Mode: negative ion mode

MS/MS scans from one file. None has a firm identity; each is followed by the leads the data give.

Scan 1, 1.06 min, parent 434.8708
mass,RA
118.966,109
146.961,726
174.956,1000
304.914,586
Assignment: Likely inorganic or metal-containing ion.

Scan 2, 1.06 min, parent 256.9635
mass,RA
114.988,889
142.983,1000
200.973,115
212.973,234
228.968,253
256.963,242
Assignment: Likely inorganic or metal-containing ion.

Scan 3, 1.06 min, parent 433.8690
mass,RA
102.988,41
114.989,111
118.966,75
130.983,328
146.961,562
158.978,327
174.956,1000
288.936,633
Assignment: Likely inorganic or metal-containing ion.

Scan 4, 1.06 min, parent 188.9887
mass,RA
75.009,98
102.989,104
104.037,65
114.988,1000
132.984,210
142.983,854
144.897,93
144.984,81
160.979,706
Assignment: Losses from the precursor: CH2O2 to 142.983, C2H2O3 to 114.988, C3H2O3 to 102.989.

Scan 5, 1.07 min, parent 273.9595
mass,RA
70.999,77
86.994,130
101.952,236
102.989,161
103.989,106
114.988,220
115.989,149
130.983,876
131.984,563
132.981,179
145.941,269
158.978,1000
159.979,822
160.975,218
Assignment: Likely inorganic or metal-containing ion.

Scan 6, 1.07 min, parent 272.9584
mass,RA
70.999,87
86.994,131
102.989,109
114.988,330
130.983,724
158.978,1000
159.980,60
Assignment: Likely inorganic or metal-containing ion.

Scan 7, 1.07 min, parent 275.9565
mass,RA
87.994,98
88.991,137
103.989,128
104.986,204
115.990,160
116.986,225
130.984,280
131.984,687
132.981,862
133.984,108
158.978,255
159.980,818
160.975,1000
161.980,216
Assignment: Likely inorganic or metal-containing ion.

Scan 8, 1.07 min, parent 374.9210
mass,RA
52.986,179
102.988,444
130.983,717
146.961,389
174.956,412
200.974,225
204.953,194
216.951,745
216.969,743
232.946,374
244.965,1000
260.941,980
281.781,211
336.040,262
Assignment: Likely inorganic or metal-containing ion.

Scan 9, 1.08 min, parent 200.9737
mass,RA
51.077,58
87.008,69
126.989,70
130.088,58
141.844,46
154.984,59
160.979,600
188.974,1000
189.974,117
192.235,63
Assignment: Likely inorganic or metal-containing ion.

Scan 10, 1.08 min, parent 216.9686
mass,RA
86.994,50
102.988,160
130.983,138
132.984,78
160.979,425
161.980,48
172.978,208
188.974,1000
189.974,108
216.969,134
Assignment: Likely inorganic or metal-containing ion.

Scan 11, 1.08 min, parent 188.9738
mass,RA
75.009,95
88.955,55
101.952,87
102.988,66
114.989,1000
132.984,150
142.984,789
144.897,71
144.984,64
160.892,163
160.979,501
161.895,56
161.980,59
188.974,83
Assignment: Likely inorganic or metal-containing ion.

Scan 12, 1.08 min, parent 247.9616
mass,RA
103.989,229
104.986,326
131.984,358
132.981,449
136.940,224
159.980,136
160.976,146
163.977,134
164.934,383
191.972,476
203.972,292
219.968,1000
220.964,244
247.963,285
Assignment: Likely inorganic or metal-containing ion.

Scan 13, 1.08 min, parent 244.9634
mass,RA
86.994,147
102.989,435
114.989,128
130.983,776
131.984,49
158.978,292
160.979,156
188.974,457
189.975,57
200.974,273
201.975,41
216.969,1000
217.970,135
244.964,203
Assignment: Likely inorganic or metal-containing ion.

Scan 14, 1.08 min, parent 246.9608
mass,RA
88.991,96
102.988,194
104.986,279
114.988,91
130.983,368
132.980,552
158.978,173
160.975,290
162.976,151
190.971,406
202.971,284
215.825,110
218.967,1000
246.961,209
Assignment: Likely inorganic or metal-containing ion.

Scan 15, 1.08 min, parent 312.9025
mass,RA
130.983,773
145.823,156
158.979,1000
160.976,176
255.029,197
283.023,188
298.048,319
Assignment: Likely inorganic or metal-containing ion.
